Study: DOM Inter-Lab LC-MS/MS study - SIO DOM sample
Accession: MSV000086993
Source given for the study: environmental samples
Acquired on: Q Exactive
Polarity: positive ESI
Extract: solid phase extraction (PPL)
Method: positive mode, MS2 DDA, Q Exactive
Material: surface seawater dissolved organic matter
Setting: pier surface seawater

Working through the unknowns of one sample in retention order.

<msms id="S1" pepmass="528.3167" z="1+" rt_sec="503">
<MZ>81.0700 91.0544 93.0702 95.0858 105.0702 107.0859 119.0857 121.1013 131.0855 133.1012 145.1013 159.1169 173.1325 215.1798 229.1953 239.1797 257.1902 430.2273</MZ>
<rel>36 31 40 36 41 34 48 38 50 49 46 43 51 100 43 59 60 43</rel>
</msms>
Tentative composition C27H46NO9+. (p = 0.60).
Assigned peaks: m/z 81.0700 C6H9+ | m/z 91.0544 C7H7+ | m/z 93.0702 C7H9+ | m/z 95.0858 C7H11+ | m/z 105.0702 C8H9+ | m/z 107.0859 C8H11+ | m/z 119.0857 C9H11+ | m/z 131.0855 C10H11+ | m/z 133.1012 C10H13+ | m/z 145.1013 C11H13+ | m/z 159.1169 C12H15+ | m/z 173.1325 C13H17+ | m/z 215.1798 C16H23+ | m/z 229.1953 C17H25+ | m/z 239.1797 C18H23+ | m/z 257.1902 C18H25O+

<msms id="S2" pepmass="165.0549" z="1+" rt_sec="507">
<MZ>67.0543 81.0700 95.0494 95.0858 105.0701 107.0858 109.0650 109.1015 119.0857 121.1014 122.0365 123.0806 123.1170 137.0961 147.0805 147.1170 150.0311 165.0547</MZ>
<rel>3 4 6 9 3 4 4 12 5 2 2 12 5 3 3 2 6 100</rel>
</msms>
Ion formula C9H9O3+; adduct and structure open.

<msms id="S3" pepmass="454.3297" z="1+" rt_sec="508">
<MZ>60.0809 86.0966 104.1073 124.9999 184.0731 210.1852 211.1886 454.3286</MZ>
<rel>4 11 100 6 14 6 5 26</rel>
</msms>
Likely the lipid LPC O-14:0 (C22H48NO6P, [M+H]+). (p = 0.79).
Assigned peaks: m/z 86.0966 C5H12N+ | m/z 104.1073 C5H14NO+ | m/z 124.9999 C2H6O4P+ | m/z 184.0731 C5H15NO4P+ | m/z 210.1852 C13H24NO+ | m/z 454.3286 C22H49NO6P+ (precursor)

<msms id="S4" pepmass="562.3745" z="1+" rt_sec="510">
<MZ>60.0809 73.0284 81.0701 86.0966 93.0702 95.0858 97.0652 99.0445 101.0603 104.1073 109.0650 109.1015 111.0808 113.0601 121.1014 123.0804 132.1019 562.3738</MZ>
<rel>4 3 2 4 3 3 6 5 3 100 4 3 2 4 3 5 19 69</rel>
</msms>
[M+H]+ of C32H51NO7; a weak lead is LDGCC 22:6, CCC=CCC=CCC=CCC=CCC=CCC=CCCC(=O)OCC(O)COC(OCC[N+](C)(C)C)C(=O)[O-] or something close to it. (p = 0.64).
Possible structures for C32H51NO7 [M+H]+ (probability): LDGCC 22:6, CCC=CCC=CCC=CCC=CCC=CCC=CCCC(=O)OCC(O)COC(OCC[N+](C)(C)C)C(=O)[O-] 0.64 | CCC=CCC=CCC=CCC=CCC=CCC=CCCC(=O)OC(CO)COC(OCC[N+](C)(C)C)C(=O)[O-] (in silico) 0.03 | something else 0.33
Assigned peaks: m/z 60.0809 C3H10N+ | m/z 86.0966 C5H12N+ | m/z 97.0652 C6H9O+ | m/z 99.0445 C5H7O2+ | m/z 104.1073 C5H14NO+ | m/z 132.1019 C6H14NO2+ | m/z 562.3738 C32H52NO7+ (precursor)

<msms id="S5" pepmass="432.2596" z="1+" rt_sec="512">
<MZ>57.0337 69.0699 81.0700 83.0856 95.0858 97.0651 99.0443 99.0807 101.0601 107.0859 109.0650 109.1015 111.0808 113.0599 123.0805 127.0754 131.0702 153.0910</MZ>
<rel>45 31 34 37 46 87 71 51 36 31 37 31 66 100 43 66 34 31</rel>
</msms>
Likely formula C21H34O8 ([M+NH4]+, ion C21H38NO8+). (p = 0.79).
Assigned peaks: m/z 57.0337 C3H5O+ | m/z 69.0699 C5H9+ | m/z 81.0700 C6H9+ | m/z 83.0856 C6H11+ | m/z 95.0858 C7H11+ | m/z 97.0651 C6H9O+ | m/z 99.0443 C5H7O2+ | m/z 99.0807 C6H11O+ | m/z 101.0601 C5H9O2+ | m/z 107.0859 C8H11+ | m/z 109.0650 C7H9O+ | m/z 109.1015 C8H13+ | m/z 111.0808 C7H11O+ | m/z 113.0599 C6H9O2+ | m/z 127.0754 C7H11O2+ | m/z 131.0702 C6H11O3+ | m/z 153.0910 C9H13O2+

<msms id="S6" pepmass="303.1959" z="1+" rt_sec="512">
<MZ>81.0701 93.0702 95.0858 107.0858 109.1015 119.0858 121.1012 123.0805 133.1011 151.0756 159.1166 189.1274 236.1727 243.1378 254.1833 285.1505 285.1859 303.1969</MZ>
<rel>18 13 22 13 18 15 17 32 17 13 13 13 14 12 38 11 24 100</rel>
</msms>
Ion formula C19H27O3+; adduct and structure open. (p = 1.00).
Assigned peaks: m/z 81.0701 C6H9+ | m/z 93.0702 C7H9+ | m/z 95.0858 C7H11+ | m/z 107.0858 C8H11+ | m/z 109.1015 C8H13+ | m/z 119.0858 C9H11+ | m/z 133.1011 C10H13+ | m/z 151.0756 C9H11O2+ | m/z 159.1166 C12H15+ | m/z 189.1274 C13H17O+ | m/z 243.1378 C16H19O2+ (C3H8O lost) | m/z 285.1859 C19H25O2+ (H2O lost) | m/z 303.1969 C19H27O3+ (precursor)

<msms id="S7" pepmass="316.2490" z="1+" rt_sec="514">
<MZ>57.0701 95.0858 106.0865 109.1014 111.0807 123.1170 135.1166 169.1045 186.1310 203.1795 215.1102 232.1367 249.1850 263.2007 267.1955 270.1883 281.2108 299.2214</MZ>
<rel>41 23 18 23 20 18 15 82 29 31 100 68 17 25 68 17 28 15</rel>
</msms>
Likely formula C17H30O4 ([M+NH4]+, ion C17H34NO4+). (p = 0.93).
Assigned peaks: m/z 57.0701 C4H9+ | m/z 95.0858 C7H11+ | m/z 109.1014 C8H13+ | m/z 111.0807 C7H11O+ | m/z 123.1170 C9H15+ | m/z 135.1166 C10H15+ | m/z 203.1795 C15H23+ | m/z 249.1850 C16H25O2+ (CH9NO2 lost) | m/z 263.2007 C17H27O2+ (2 H2O + NH3 lost) | m/z 267.1955 C16H27O3+ (CH7NO lost) | m/z 281.2108 C17H29O3+ (H2O + NH3 lost) | m/z 299.2214 C17H31O4+ (NH3 lost)

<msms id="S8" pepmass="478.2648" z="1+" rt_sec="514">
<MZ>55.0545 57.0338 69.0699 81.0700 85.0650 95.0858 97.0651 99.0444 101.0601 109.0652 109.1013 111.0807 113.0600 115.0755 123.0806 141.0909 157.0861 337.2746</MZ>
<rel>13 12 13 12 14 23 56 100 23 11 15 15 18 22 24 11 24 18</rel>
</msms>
Ranked ion formulas (unconfirmed): C22H40NO10+ (100% of fragment height). Under C22H40NO10+: fragments: 337.2746 C21H37O3+, 157.0861 C8H13O3+, 141.0909 C8H13O2+, 115.0755 C6H11O2+, 113.0600 C6H9O2+, 111.0807 C7H11O+, 109.1013 C8H13+, 109.0652 C7H9O+, 101.0601 C5H9O2+, 99.0444 C5H7O2+, 97.0651 C6H9O+, 95.0858 C7H11+, 85.0650 C5H9O+, 81.0700 C6H9+, 69.0699 C5H9+, 57.0338 C3H5O+, 55.0545 C4H7+. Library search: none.

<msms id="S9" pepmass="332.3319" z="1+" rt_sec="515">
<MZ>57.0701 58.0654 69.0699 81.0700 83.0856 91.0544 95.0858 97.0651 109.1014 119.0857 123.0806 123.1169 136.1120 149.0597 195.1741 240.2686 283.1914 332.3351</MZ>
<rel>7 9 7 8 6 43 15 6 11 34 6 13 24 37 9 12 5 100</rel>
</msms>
By mass alone: 136.1120 C9H14N+, 123.1169 C9H15+, 119.0857 C9H11+, 109.1014 C8H13+, 97.0651 C6H9O+, 95.0858 C7H11+, 91.0544 C7H7+, 83.0856 C6H11+, 81.0700 C6H9+, 69.0699 C5H9+, 58.0654 C3H8N+, 57.0701 C4H9+. Commonly read as 91.0544 (benzyl or tropylium), though other structures fit. No confident formula. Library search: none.

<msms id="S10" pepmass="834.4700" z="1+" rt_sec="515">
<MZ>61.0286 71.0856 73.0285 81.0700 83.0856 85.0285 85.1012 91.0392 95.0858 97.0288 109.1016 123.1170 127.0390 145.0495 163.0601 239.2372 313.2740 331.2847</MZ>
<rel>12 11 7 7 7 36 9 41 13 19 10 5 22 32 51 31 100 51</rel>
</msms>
Likely formula C37H68O19 ([M+NH4]+, ion C37H72NO19+). Class: Glycerolipids. (p = 0.86).
Assigned peaks: m/z 61.0286 C2H5O2+ | m/z 71.0856 C5H11+ | m/z 73.0285 C3H5O2+ | m/z 81.0700 C6H9+ | m/z 83.0856 C6H11+ | m/z 85.0285 C4H5O2+ | m/z 85.1012 C6H13+ | m/z 91.0392 C3H7O3+ | m/z 95.0858 C7H11+ | m/z 97.0288 C5H5O2+ | m/z 109.1016 C8H13+ | m/z 123.1170 C9H15+ | m/z 127.0390 C6H7O3+ | m/z 145.0495 C6H9O4+ | m/z 163.0601 C6H11O5+ | m/z 239.2372 C16H31O+ | m/z 313.2740 C19H37O3+ | m/z 331.2847 C19H39O4+

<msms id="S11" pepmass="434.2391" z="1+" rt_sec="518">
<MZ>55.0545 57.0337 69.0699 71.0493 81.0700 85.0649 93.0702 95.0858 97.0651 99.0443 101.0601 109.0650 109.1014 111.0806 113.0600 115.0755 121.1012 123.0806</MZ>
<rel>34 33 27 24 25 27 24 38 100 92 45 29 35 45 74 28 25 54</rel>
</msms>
Tentative composition C20H36NO9+. (p = 0.62).
Assigned peaks: m/z 55.0545 C4H7+ | m/z 57.0337 C3H5O+ | m/z 69.0699 C5H9+ | m/z 71.0493 C4H7O+ | m/z 81.0700 C6H9+ | m/z 85.0649 C5H9O+ | m/z 93.0702 C7H9+ | m/z 95.0858 C7H11+ | m/z 97.0651 C6H9O+ | m/z 99.0443 C5H7O2+ | m/z 101.0601 C5H9O2+ | m/z 109.0650 C7H9O+ | m/z 109.1014 C8H13+ | m/z 111.0806 C7H11O+ | m/z 113.0600 C6H9O2+ | m/z 115.0755 C6H11O2+

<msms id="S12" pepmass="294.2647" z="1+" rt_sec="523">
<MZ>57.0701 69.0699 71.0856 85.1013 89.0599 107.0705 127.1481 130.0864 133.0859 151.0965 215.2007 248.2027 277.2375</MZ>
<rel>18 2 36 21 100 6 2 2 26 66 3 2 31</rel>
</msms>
Tentatively 2-[2-(2-nonoxyethoxy)ethoxy]ethanol, CCCCCCCCCOCCOCCOCCO (C15H32O4, [M+NH4]+). Class: Organooxygen compounds. (p = 0.52).
Possible structures for C15H32O4 [M+NH4]+ (probability): 2-[2-(2-nonoxyethoxy)ethoxy]ethanol, CCCCCCCCCOCCOCCOCCO 0.52 | 2-[2-[2-(7-methyloctoxy)ethoxy]ethoxy]ethanol, CC(C)CCCCCCOCCOCCOCCO 0.03 | something else 0.45
Assigned peaks: m/z 57.0701 C4H9+ | m/z 71.0856 C5H11+ | m/z 85.1013 C6H13+ | m/z 107.0705 C4H11O3+ | m/z 151.0965 C6H15O4+ | m/z 277.2375 C15H33O4+ (NH3 lost)

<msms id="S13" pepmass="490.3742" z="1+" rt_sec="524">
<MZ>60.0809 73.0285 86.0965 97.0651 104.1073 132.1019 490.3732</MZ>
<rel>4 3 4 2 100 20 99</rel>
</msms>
Likely LDGCC 16:0, CCCCCCCCCCCCCCCC(=O)OCC(O)COC(OCC[N+](C)(C)C)C(=O)[O-] or a close isomer (C26H51NO7, [M+H]+). (p = 0.83).
Possible structures for C26H51NO7 [M+H]+ (probability): LDGCC 16:0, CCCCCCCCCCCCCCCC(=O)OCC(O)COC(OCC[N+](C)(C)C)C(=O)[O-] 0.83 | something else 0.17
Assigned peaks: m/z 86.0965 C5H12N+ | m/z 104.1073 C5H14NO+ | m/z 132.1019 C6H14NO2+ | m/z 490.3732 C26H52NO7+ (precursor)

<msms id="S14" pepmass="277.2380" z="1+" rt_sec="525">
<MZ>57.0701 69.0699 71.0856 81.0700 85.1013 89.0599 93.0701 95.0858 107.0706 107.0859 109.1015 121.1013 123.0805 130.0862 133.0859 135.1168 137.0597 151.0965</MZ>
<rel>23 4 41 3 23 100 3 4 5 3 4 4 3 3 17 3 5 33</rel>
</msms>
Tentatively 2-[2-(2-nonoxyethoxy)ethoxy]ethanol, CCCCCCCCCOCCOCCOCCO (C15H32O4, [M+H]+). Class: Organooxygen compounds. (p = 0.62).
Possible structures for C15H32O4 [M+H]+ (probability): 2-[2-(2-nonoxyethoxy)ethoxy]ethanol, CCCCCCCCCOCCOCCOCCO 0.62 | something else 0.38
Assigned peaks: m/z 57.0701 C4H9+ | m/z 69.0699 C5H9+ | m/z 71.0856 C5H11+ | m/z 85.1013 C6H13+ | m/z 95.0858 C7H11+ | m/z 107.0706 C4H11O3+ | m/z 151.0965 C6H15O4+

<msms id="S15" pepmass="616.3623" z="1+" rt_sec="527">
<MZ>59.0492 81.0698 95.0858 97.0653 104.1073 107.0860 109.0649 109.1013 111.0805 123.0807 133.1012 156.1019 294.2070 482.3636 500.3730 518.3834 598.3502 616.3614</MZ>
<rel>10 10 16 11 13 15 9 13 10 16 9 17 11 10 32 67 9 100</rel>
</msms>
Mass differences fit H2O to 598.3502, H3PO4 to 518.3834. By mass alone: 156.1019 C8H14NO2+, 133.1012 C10H13+, 111.0805 C7H11O+, 109.1013 C8H13+, 109.0649 C7H9O+, 107.0860 C8H11+, 104.1073 C5H14NO+, 97.0653 C6H9O+, 95.0858 C7H11+, 81.0698 C6H9+, 59.0492 C3H7O+. Commonly read as 104.1073 (choline), though other structures fit. No confident formula. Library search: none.
